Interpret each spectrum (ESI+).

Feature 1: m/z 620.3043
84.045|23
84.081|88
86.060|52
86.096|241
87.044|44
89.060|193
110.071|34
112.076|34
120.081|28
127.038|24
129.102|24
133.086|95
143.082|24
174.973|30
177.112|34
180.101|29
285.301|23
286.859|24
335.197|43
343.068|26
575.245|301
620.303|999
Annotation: Neutral losses: C2H7N to 575.245. Low-mass fragments fit 120.081 C8H10N+, 89.060 C4H9O2+, 87.044 C4H7O2+, 86.096 C5H12N+, 86.060 C4H8NO+, 84.081 C5H10N+, 84.045 C4H6NO+. Possible markers: 89.060 (polyethylene glycol unit), 86.096 (leucine or isoleucine immonium), 84.081 (lysine or pipecolate immonium). Candidate ion formulas, none certain: C32H46NO11+ (90% of fragment height). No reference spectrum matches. Elutes at 84 s.

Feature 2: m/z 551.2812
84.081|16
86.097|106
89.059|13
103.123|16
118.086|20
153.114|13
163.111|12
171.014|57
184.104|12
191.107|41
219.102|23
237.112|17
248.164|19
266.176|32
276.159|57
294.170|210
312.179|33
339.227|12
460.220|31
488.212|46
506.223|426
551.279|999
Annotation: Neutral losses: C2H7N to 506.223. Low-mass fragments fit 86.097 C5H12N+. Possible markers: 86.097 (leucine or isoleucine immonium). No confident formula. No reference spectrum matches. Elutes at 84 s.

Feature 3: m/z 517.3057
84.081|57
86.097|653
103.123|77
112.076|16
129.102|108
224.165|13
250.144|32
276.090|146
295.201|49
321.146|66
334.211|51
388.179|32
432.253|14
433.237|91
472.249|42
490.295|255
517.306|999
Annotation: Neutral losses: HCN to 490.295. Low-mass fragments fit 103.123 C5H15N2+, 86.097 C5H12N+, 84.081 C5H10N+. Possible markers: 86.097 (leucine or isoleucine immonium). Candidate ion formulas, none certain: C32H41N2O4+ (91% of fragment height). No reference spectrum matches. Elutes at 85 s.

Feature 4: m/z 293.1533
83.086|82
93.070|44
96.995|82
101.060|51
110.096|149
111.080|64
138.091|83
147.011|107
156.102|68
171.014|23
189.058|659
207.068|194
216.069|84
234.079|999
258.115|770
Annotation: Ion formula probably C12H25N2O4S+. Elutes at 86 s.
Fragment ions: 83.086 = C6H11+; 93.070 = C7H9+; 96.995 = CH5O3S+; 101.060 = C5H9O2+; 110.096 = C7H12N+; 111.080 = C7H11O+; 138.091 = C8H12NO+; 147.011 = C5H7O3S+; 156.102 = C8H14NO2+; 189.058 = C8H13O3S+; 207.068 = C8H15O4S+ (loss of C4H10N2); 216.069 = C9H14NO3S+ (loss of C3H11NO); 234.079 = C9H16NO4S+ (loss of C3H9N); 258.115 = C12H20NO3S+ (loss of H2O + NH3)

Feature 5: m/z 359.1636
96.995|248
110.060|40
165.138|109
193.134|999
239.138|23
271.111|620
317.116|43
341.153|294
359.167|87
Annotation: Neutral losses: H2O to 341.153. Candidate ion formulas, none certain: C16H27N2O5S+ (95% of fragment height). If right, neutral C16H26N2O5S, [M+H]+. If C16H27N2O5S+: peaks explained: 341.153 C16H25N2O4S+, 317.116 C13H21N2O5S+, 271.111 C12H19N2O3S+, 193.134 C11H17N2O+, 165.138 C10H17N2+, 110.060 C6H8NO+, 96.995 CH5O3S+. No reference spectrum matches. Elutes at 86 s.

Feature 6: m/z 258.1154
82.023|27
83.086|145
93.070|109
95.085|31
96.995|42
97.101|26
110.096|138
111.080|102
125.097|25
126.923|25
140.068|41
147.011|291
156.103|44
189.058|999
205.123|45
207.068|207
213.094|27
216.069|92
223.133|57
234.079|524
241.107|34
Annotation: Low-mass fragments fit 93.070 C7H9+, 83.086 C6H11+. No confident formula. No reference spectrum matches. Elutes at 87 s.

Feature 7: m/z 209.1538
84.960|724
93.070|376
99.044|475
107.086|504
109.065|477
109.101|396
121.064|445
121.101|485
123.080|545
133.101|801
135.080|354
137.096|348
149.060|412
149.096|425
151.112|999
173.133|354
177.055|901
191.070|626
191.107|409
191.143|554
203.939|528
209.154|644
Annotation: C13H21O2+; most likely C13H20O2 as [M+H]+. No structure assigned. Elutes at 93 s.
Chance of each structure for C13H20O2 [M+H]+: CC(=O)C=CC12OC1(C)CCCC2(C)C: 5%; CC(=O)C=CC1C(C)=CC(O)CC1(C)C: 5%; other: 90%
Fragment ions: 93.070 = C7H9+; 99.044 = C5H7O2+; 107.086 = C8H11+; 109.065 = C7H9O+; 109.101 = C8H13+; 121.064 = C8H9O+ (loss of C5H12O); 121.101 = C9H13+ (loss of C4H8O2); 123.080 = C8H11O+ (loss of C5H10O); 133.101 = C10H13+ (loss of C3H8O2); 135.080 = C9H11O+ (loss of C4H10O); 137.096 = C9H13O+ (loss of C4H8O); 149.096 = C10H13O+ (loss of C3H8O); 151.112 = C10H15O+ (loss of C3H6O); 173.133 = C13H17+ (loss of 2 H2O); 191.143 = C13H19O+ (loss of H2O); 209.154 = C13H21O2+ (precursor)

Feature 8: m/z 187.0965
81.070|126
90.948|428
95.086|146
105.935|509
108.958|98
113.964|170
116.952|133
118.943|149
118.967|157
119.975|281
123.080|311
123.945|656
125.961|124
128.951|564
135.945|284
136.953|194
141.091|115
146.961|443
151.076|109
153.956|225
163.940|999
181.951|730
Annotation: Reads as inorganic or metal-containing ion. Elutes at 97 s.

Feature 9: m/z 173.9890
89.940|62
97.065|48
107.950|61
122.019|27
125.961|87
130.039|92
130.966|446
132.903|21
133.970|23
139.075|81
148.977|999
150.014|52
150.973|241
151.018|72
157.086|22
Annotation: Reads as inorganic or metal-containing ion. Elutes at 105 s.

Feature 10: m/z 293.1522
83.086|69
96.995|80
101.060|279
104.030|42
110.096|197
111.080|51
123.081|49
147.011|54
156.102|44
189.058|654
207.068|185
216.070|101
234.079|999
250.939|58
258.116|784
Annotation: Ion formula probably C12H25N2O4S+. Elutes at 106 s.
Fragment ions: 83.086 = C6H11+; 96.995 = CH5O3S+; 101.060 = C5H9O2+; 110.096 = C7H12N+; 111.080 = C7H11O+; 123.081 = C8H11O+; 147.011 = C5H7O3S+; 156.102 = C8H14NO2+; 189.058 = C8H13O3S+; 207.068 = C8H15O4S+ (loss of C4H10N2); 216.070 = C9H14NO3S+ (loss of C3H11NO); 234.079 = C9H16NO4S+ (loss of C3H9N); 258.116 = C12H20NO3S+ (loss of H2O + NH3)

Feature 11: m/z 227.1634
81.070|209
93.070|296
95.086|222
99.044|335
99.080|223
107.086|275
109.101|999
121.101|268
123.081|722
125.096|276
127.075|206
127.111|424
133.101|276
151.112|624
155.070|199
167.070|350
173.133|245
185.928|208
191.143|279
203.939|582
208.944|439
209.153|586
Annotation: C13H23O3+; most likely C13H22O3 as [M+H]+. No structure assigned. Elutes at 116 s.
Fragment ions: 81.070 = C6H9+; 93.070 = C7H9+; 95.086 = C7H11+; 99.044 = C5H7O2+; 99.080 = C6H11O+; 107.086 = C8H11+; 109.101 = C8H13+; 121.101 = C9H13+; 123.081 = C8H11O+; 125.096 = C8H13O+; 127.075 = C7H11O2+; 127.111 = C8H15O+; 133.101 = C10H13+ (loss of C3H10O3); 151.112 = C10H15O+ (loss of C3H8O2); 155.070 = C8H11O3+ (loss of C5H12); 173.133 = C13H17+ (loss of 3 H2O); 191.143 = C13H19O+ (loss of 2 H2O); 209.153 = C13H21O2+ (loss of H2O)

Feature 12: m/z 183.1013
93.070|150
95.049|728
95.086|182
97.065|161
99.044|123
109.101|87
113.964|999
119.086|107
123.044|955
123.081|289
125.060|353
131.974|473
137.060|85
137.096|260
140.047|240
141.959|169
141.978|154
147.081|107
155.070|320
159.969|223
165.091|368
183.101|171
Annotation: C10H15O3+; most likely C10H14O3 as [M+H]+. No structure assigned. Elutes at 137 s.
Chance of each structure for C10H14O3 [M+H]+: Ramulosin, CC1CC2CCCC(O)=C2C(=O)O1: 6%; Xylariolide F, Cc1oc(=O)ccc1CCC(C)O: 5%; other: 89%
Fragment ions: 93.070 = C7H9+ (loss of C3H6O3); 95.049 = C6H7O+ (loss of C4H8O2); 95.086 = C7H11+ (loss of C3H4O3); 97.065 = C6H9O+ (loss of C4H6O2); 99.044 = C5H7O2+ (loss of C5H8O); 109.101 = C8H13+ (loss of C2H2O3); 119.086 = C9H11+ (loss of CH2O2 + H2O); 123.044 = C7H7O2+ (loss of C3H8O); 123.081 = C8H11O+ (loss of C2H4O2); 125.060 = C7H9O2+ (loss of C3H6O); 137.060 = C8H9O2+ (loss of C2H6O); 137.096 = C9H13O+ (loss of CH2O2); 147.081 = C10H11O+ (loss of 2 H2O); 155.070 = C8H11O3+ (loss of C2H4); 165.091 = C10H13O2+ (loss of H2O); 183.101 = C10H15O3+ (precursor)

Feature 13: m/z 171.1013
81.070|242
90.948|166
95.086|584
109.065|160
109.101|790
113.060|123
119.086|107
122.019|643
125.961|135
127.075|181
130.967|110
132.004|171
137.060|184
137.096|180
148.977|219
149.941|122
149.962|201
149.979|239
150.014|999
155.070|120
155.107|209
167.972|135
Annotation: Ion formula probably C9H15O3+. Some main peaks are unassigned, so the spectrum may be mixed. Elutes at 144 s.

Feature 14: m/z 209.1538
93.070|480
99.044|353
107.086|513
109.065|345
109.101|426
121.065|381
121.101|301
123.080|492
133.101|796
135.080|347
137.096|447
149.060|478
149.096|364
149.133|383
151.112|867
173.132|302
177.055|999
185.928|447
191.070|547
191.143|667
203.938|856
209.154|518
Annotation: Composition C13H21O2+; not identified further. Elutes at 153 s.
Fragment ions: 93.070 = C7H9+; 99.044 = C5H7O2+; 107.086 = C8H11+; 109.065 = C7H9O+; 109.101 = C8H13+; 121.065 = C8H9O+ (loss of C5H12O); 121.101 = C9H13+ (loss of C4H8O2); 123.080 = C8H11O+ (loss of C5H10O); 133.101 = C10H13+ (loss of C3H8O2); 135.080 = C9H11O+ (loss of C4H10O); 137.096 = C9H13O+ (loss of C4H8O); 149.096 = C10H13O+ (loss of C3H8O); 149.133 = C11H17+ (loss of C2H4O2); 151.112 = C10H15O+ (loss of C3H6O); 173.132 = C13H17+ (loss of 2 H2O); 191.143 = C13H19O+ (loss of H2O); 209.154 = C13H21O2+ (precursor)

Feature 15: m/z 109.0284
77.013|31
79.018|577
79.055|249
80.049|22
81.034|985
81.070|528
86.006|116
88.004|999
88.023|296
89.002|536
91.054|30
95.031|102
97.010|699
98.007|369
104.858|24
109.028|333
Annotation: C6H5O2+; most likely C6H4O2 as [M+H]+. No structure assigned. Elutes at 153 s.

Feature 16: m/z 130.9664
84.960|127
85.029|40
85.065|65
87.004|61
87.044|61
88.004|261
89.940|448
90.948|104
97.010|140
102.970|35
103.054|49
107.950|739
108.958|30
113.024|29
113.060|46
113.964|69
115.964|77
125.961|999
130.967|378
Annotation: Reads as inorganic or metal-containing ion. Elutes at 157 s.

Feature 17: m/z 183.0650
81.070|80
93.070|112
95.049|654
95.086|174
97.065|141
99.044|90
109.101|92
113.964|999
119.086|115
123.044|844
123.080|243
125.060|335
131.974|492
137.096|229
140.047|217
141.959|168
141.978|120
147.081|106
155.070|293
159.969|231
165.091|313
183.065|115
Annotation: Composition C9H11O4+; not identified further. Elutes at 177 s.
Fragment ions: 81.070 = C6H9+; 93.070 = C7H9+ (loss of C2H2O4); 95.049 = C6H7O+ (loss of C3H4O3); 95.086 = C7H11+ (loss of C2O4); 97.065 = C6H9O+ (loss of C3H2O3); 99.044 = C5H7O2+ (loss of C4H4O2); 123.044 = C7H7O2+ (loss of C2H4O2); 125.060 = C7H9O2+ (loss of C2H2O2); 155.070 = C8H11O3+ (loss of CO); 183.065 = C9H11O4+ (precursor)

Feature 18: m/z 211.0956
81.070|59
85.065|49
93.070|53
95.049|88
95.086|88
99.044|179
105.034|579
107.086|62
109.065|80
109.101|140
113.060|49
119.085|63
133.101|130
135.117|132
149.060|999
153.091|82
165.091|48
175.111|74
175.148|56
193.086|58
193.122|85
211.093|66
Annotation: Tentatively 2-(2-Hydroxyethoxy)ethyl benzoate, O=C(OCCOCCO)c1ccccc1 or a related isomer (C11H14O4, [M+H]+). Elutes at 180 s.
Chance of each structure for C11H14O4 [M+H]+: 2-(2-Hydroxyethoxy)ethyl benzoate, O=C(OCCOCCO)c1ccccc1: 47%; other: 53%
Fragment ions: 81.070 = C6H9+; 85.065 = C5H9O+; 93.070 = C7H9+; 95.049 = C6H7O+; 95.086 = C7H11+; 99.044 = C5H7O2+; 105.034 = C7H5O+; 107.086 = C8H11+; 109.065 = C7H9O+; 109.101 = C8H13+; 113.060 = C6H9O2+ (loss of C5H6O2); 119.085 = C9H11+ (loss of C2H4O4); 133.101 = C10H13+ (loss of CH2O4); 149.060 = C9H9O2+ (loss of C2H6O2); 153.091 = C9H13O2+ (loss of C2H2O2); 165.091 = C10H13O2+ (loss of CH2O2); 193.086 = C11H13O3+ (loss of H2O)

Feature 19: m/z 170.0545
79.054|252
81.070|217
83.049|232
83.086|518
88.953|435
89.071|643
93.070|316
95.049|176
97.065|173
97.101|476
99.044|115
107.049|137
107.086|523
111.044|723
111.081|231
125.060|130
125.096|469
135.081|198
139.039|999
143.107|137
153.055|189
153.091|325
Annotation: Low-mass fragments fit 89.071 C3H9N2O+. No confident formula. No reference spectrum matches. Elutes at 196 s.

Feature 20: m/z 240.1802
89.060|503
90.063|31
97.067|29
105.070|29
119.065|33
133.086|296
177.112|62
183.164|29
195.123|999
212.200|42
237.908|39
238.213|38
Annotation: Likely 3,6,9,12-Tetraoxatetradecan-1-ol, CCOCCOCCOCCOCCO (C10H22O5, [M+NH4]+). Likely class: Organooxygen compounds. Elutes at 197 s.
Chance of each structure for C10H22O5 [M+NH4]+: 3,6,9,12-Tetraoxatetradecan-1-ol, CCOCCOCCOCCOCCO: 72%; other: 28%
Fragment ions: 89.060 = C4H9O2+; 177.112 = C8H17O4+ (loss of C2H9NO); 195.123 = C8H19O5+ (loss of C2H7N)

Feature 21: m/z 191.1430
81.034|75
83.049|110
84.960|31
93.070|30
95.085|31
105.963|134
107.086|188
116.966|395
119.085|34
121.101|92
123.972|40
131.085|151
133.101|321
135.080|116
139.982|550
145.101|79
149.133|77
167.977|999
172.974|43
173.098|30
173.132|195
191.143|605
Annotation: Composition C13H19O+; not identified further. Some main peaks are unassigned, so the spectrum may be mixed. Elutes at 199 s.

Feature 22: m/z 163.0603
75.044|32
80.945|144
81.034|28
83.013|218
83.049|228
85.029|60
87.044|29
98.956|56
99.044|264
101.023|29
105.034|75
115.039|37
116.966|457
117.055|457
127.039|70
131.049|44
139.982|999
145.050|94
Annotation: Composition C6H11O5+; not identified further. Some main peaks are unassigned, so the spectrum may be mixed. Elutes at 201 s.

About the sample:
Sample metadata: blank or medium control
